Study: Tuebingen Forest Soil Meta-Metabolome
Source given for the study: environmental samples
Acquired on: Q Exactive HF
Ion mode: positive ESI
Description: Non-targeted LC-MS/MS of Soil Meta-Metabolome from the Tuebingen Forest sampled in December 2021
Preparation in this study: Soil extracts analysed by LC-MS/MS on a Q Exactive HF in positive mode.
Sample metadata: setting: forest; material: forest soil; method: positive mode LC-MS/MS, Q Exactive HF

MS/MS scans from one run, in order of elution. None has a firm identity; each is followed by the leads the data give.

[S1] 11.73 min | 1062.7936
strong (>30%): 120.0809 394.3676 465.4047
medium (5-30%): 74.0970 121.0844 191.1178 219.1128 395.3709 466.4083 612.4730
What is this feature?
Low-mass fragments fit 120.0809 C8H10N+. Often a marker: 120.0809 (phenylalanine immonium); isomers are possible.

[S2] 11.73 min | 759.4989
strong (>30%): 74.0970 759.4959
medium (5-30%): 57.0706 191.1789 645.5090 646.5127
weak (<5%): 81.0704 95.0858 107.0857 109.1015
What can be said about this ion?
Low-mass fragments fit 109.1015 C8H13+, 107.0857 C8H11+, 95.0858 C7H11+, 81.0704 C6H9+.

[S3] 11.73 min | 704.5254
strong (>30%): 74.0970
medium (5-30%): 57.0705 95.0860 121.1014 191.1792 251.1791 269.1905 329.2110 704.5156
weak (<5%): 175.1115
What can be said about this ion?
Low-mass fragments fit 95.0860 C7H11+.
